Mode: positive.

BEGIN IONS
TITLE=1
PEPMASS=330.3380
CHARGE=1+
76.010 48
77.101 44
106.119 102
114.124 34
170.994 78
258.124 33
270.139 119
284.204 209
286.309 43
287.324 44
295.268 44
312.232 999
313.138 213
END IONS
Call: Tentative composition C20H44NO2+. Much of the strong signal is not assigned to this ion. RT 27.7 min.

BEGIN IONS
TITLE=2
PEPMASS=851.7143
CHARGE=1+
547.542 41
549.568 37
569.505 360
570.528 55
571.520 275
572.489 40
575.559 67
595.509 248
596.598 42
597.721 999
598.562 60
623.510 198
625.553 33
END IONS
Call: Ion formula C53H96NaO6+; adduct and structure open. A better scan would help confirm this. RT 27.4 min.

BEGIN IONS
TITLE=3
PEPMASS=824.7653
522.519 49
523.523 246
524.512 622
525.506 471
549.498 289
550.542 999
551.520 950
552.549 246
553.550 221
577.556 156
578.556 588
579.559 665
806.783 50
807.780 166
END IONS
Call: Tentative composition C51H100NO6+. The selected precursor is its M+2 isotope peak. RT 27.8 min.

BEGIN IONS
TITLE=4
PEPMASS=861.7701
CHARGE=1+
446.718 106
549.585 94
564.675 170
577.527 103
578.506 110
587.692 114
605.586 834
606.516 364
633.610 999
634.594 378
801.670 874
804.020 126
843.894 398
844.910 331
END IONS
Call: Tentative composition C53H101N2O6+. This ion alone may not settle the call. RT 27.4 min.

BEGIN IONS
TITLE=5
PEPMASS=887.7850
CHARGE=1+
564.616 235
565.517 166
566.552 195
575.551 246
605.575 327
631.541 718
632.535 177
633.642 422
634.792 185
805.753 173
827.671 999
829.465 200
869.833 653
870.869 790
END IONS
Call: Tentative composition C55H103N2O6+. This ion alone may not settle the call. RT 27.5 min.

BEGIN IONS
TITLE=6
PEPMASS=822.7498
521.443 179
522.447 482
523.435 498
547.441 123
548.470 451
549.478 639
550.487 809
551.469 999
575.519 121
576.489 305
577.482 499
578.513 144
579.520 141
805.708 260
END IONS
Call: Tentative composition C51H98NO6+. The selected precursor is its M+2 isotope peak. Confidence 0.80. RT 27.4 min.

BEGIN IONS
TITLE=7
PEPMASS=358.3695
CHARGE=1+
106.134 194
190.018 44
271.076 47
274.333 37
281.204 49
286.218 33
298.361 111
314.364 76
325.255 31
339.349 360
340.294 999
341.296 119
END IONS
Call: Tentative composition C22H48NO2+. RT 27.5 min.

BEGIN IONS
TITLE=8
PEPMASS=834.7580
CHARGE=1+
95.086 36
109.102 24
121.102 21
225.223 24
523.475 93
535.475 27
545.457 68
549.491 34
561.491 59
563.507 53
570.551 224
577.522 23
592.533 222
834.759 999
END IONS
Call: Tentative composition C52H100NO6+. A better scan would help confirm this. Confidence 0.77. RT 27.7 min.
Peak formulas, by exact mass: 95.086 = C7H11+; 109.102 = C8H13+; 121.102 = C9H13+; 225.223 = C15H29O+; 523.475 = C33H63O4+; 535.475 = C34H63O4+; 549.491 = C35H65O4+; 561.491 = C36H65O4+; 563.507 = C36H67O4+; 570.551 = C35H72NO4+; 577.522 = C37H69O4+; 592.533 = C37H70NO4+; 834.759 = C52H100NO6+ (precursor)

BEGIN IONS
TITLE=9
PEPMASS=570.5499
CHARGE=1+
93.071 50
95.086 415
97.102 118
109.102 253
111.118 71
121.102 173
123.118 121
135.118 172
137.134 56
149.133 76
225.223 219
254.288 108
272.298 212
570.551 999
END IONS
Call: Low-mass fragments fit 149.133 C11H17+, 137.134 C10H17+, 135.118 C10H15+, 123.118 C9H15+, 121.102 C9H13+, 111.118 C8H15+, 109.102 C8H13+, 97.102 C7H13+, 95.086 C7H11+, 93.071 C7H9+. Ranked ion formulas (unconfirmed): C35H72NO4+ (score 0.40, explains 78%). RT 27.8 min.

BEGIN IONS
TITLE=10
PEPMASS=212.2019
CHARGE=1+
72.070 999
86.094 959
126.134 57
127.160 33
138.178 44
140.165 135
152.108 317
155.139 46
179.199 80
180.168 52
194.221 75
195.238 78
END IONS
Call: Ion formula C13H26NO+; adduct and structure open. A better scan would help confirm this. Much of the strong signal is not assigned to this ion. RT 27.7 min.

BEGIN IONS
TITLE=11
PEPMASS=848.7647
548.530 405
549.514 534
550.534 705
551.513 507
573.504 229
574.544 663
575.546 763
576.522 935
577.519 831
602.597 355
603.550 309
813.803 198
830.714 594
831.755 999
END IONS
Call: Tentative composition C53H100NO6+. The selected precursor is its M+2 isotope peak. RT 27.5 min.

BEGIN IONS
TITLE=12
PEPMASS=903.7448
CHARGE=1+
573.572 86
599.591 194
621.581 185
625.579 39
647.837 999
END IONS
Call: Ion formula C57H100NaO6+; adduct and structure open. A better scan would help confirm this. RT 27.7 min.

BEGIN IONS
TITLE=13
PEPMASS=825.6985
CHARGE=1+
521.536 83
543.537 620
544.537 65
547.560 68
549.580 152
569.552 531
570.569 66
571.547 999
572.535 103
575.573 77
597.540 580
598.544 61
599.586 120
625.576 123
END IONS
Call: Likely formula C51H94O6 ([M+Na]+, ion C51H94NaO6+). A better scan would help confirm this. Confidence 0.92. RT 27.3 min.
Peak formulas, by exact mass: 543.537 = C34H71O4+; 569.552 = C36H73O4+

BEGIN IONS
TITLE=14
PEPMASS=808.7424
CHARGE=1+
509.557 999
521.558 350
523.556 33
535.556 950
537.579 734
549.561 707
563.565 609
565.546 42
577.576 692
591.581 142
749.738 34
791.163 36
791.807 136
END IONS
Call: Ion formula C50H98NO6+; adduct and structure open. A better scan would help confirm this. RT 27.5 min.

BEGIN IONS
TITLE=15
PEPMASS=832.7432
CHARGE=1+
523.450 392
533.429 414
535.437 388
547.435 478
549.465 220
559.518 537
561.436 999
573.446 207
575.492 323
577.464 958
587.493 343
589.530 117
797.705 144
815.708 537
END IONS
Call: Tentative composition C52H98NO6+. RT 27.2 min.

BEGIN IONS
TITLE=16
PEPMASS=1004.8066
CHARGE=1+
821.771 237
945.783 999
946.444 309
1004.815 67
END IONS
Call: Ion formula C58H112NNaO8P+; adduct and structure open. A better scan would help confirm this. RT 27.2 min.

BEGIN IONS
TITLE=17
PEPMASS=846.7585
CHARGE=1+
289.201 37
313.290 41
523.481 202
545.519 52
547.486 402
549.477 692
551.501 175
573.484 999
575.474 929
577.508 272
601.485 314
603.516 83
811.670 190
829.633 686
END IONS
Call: Ion formula C53H100NO6+; adduct and structure open. RT 27.5 min.

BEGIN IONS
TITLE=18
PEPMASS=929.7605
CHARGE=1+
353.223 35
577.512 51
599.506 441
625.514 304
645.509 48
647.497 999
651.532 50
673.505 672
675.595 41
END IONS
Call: Ion formula C59H102NaO6+; adduct and structure open. A better scan would help confirm this. RT 27.7 min.

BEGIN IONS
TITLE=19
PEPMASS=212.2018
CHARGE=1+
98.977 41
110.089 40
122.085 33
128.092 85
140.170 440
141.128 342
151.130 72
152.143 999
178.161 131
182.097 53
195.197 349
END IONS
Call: Tentative composition C13H26NO+. RT 27.3 min.

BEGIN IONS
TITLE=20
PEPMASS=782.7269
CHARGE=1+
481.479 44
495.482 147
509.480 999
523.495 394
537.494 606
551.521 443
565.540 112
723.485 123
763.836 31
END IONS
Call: Ion formula C48H96NO6+; adduct and structure open. A better scan would help confirm this. RT 27.5 min.

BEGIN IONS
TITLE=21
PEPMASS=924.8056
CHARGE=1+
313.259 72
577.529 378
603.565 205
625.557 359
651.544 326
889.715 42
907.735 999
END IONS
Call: Ion formula C59H106NO6+; adduct and structure open. RT 27.7 min.

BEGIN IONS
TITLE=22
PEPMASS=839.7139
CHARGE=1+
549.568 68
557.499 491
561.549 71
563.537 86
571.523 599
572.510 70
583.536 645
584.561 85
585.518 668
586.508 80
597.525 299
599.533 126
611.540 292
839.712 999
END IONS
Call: Tentative composition C52H96NaO6+. This ion alone may not settle the call. RT 27.6 min.

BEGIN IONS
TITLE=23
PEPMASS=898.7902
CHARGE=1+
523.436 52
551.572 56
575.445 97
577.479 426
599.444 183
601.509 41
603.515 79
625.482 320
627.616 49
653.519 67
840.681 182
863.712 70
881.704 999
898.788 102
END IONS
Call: Tentative composition C57H104NO6+. Much of the strong signal is not assigned to this ion. RT 27.7 min.

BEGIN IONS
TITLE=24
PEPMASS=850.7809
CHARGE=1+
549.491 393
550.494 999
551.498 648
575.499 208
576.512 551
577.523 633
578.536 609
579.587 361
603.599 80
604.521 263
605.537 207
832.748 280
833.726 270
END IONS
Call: Ion formula C53H102NO6+; adduct and structure open. The selected precursor is its M+2 isotope peak. RT 27.8 min.

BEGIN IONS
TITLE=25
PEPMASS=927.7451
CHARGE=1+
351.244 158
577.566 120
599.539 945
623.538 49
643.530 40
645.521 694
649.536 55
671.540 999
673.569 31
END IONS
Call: Tentative composition C59H100NaO6+. RT 27.5 min.
Peak formulas, by exact mass: 599.539 = C38H72NaO3+; 649.536 = C45H70NaO+; 671.540 = C44H72NaO3+

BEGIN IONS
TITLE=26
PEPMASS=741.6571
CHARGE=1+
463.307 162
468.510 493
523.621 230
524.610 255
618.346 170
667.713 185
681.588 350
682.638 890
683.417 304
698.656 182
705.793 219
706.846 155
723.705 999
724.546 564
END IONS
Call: Tentative composition C44H89N2O4S+. This ion alone may not settle the call. RT 27.2 min.

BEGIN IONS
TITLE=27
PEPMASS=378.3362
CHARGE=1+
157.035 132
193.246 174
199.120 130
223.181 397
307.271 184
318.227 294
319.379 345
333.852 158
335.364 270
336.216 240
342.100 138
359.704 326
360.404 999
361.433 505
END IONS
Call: Ion formula C22H45NNaO2+; adduct and structure open. This ion alone may not settle the call. Much of the strong signal is not assigned to this ion. RT 27.1 min.

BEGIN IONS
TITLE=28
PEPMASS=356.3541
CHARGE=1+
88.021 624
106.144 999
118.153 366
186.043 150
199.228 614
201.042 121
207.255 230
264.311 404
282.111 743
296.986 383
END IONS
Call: Tentative composition C22H46NO2+. Much of the strong signal is not assigned to this ion. RT 27.8 min.

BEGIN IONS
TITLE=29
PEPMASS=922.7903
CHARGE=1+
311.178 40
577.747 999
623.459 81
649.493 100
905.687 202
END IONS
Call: Tentative composition C59H104NO6+. RT 27.5 min.

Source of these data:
Organism or sample type: Homo sapiens
Mass spectrometer: LTQ Orbitrap Velos
Preparation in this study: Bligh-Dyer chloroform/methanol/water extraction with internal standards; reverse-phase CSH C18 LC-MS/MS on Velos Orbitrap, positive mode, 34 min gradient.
Treatment: viral protein S plasmid
Strain: HEK293T
Time: 48 h
Material: cells
Dataset: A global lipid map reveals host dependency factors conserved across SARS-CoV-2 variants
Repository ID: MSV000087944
